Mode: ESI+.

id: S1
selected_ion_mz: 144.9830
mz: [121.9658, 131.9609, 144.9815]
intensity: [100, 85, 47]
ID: Ion formula probably C5H2N2NaS+. A better scan would help confirm this. Much of the strong signal is not assigned to this ion. tR 587 s.

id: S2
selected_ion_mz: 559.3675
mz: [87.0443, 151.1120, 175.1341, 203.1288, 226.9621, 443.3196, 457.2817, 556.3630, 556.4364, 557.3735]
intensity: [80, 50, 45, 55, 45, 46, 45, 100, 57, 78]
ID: Low-mass fragments fit 151.1120 C10H15O+, 87.0443 C4H7O2+. tR 596 s.

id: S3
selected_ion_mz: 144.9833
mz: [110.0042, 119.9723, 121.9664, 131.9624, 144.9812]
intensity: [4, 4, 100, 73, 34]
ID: Likely inorganic or metal-containing ion. tR 609 s.

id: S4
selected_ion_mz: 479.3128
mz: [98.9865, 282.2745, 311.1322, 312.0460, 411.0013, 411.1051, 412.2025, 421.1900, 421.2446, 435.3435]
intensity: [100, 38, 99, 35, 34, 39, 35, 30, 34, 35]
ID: Ion formula probably C24H48O7P+. A better scan would help confirm this. tR 611 s.

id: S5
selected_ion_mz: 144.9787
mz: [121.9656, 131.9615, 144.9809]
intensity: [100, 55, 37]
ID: Likely inorganic or metal-containing ion. tR 613 s.

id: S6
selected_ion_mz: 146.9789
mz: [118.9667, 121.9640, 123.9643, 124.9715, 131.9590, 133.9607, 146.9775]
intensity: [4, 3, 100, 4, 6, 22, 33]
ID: Likely inorganic or metal-containing ion. tR 617 s.

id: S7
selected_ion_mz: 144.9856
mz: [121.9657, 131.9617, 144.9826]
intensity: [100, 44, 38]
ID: Ion formula probably C5H2N2NaS+. Much of the strong signal is not assigned to this ion. tR 623 s.

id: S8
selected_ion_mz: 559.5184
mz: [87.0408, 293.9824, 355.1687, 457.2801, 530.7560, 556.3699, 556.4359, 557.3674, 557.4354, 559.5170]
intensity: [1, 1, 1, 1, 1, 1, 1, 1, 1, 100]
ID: Ion formula C34H68N2NaO2+; adduct and structure open. Another ion of the same compound would help confirm this. tR 626 s.

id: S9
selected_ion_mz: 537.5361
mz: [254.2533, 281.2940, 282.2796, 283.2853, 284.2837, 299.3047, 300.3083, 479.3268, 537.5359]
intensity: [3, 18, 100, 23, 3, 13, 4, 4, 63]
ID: [M+H]+ of C34H68N2O2; a weak lead is N-[2-(hexadecanoylamino)ethyl]hexadecanamide, CCCCCCCCCCCCCCCC(=O)NCCNC(=O)CCCCCCCCCCCCCCC or something close to it. Likely class: Fatty Acyls. tR 627 s.
Possible structures for C34H68N2O2 [M+H]+ (probability): 0.67 N-[2-(hexadecanoylamino)ethyl]hexadecanamide, CCCCCCCCCCCCCCCC(=O)NCCNC(=O)CCCCCCCCCCCCCCC | 0.33 none of these

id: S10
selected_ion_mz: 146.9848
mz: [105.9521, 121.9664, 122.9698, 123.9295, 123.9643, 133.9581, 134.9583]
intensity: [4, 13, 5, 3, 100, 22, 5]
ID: Likely inorganic or metal-containing ion. tR 628 s.

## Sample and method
Source: Homo sapiens
Mass spectrometer: maXis impact HD
Preparation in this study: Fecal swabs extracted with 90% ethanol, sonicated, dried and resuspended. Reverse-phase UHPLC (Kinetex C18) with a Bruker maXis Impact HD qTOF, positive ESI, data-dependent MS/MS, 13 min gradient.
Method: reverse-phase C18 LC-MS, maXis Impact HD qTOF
Material: stool (fecal swab)
Extract: 90% ethanol-water
Title: American Gut Phase 1 - Metabolomics
Keywords: human, stool, fecal, metabolome
Repository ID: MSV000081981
